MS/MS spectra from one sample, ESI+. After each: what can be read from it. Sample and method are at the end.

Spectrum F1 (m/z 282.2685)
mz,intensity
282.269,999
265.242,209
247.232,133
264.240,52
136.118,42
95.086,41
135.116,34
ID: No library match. No confident formula. Precursor loses H2O + NH3 to 247.232. RT = 13.3 min

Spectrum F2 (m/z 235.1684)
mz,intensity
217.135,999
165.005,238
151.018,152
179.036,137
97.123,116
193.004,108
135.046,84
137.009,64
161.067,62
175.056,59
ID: Composition C15H23O2+; not identified further. A better scan would help confirm this. Much of the strong signal is not assigned to this ion. RT = 12.2 min

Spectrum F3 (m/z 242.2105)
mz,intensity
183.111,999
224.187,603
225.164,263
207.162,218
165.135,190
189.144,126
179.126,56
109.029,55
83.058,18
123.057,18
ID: Composition C14H28NO2+; not identified further. A better scan would help confirm this. Much of the strong signal is not assigned to this ion. RT = 12.1 min

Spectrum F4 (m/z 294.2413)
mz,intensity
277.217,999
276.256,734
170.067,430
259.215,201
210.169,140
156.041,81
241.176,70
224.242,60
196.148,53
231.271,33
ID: Composition C18H32NO2+; not identified further. A better scan would help confirm this. Much of the strong signal is not assigned to this ion. RT = 12.7 min

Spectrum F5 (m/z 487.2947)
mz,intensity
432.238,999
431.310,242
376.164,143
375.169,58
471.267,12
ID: Composition C29H44O4P+; not identified further. A better scan would help confirm this. RT = 13.4 min

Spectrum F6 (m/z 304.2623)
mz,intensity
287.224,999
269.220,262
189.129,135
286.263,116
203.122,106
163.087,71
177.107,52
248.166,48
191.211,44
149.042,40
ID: Ion formula probably C20H34NO+. RT = 13.3 min

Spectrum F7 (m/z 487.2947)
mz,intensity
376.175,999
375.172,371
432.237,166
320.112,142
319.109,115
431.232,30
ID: Ion formula probably C29H44O4P+. Much of the strong signal is not assigned to this ion. RT = 13.4 min

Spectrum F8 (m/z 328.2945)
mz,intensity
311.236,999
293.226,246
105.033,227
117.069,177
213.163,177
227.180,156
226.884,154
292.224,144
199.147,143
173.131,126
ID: Ion formula probably C18H38N3O2+. A better scan would help confirm this. RT = 12.3 min

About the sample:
Organism: Homo sapiens
Acquired on: LTQ Orbitrap Velos
Preparation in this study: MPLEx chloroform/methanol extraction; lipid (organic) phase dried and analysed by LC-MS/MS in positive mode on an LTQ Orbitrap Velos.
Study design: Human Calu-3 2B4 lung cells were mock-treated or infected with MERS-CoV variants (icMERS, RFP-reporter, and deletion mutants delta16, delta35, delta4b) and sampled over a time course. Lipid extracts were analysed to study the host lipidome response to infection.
Material: Calu-3 2B4 cells
Treatment: MERS-CoV delta35 mutant infection
Method: lipidomics, positive mode
Time: 3 hours
Project: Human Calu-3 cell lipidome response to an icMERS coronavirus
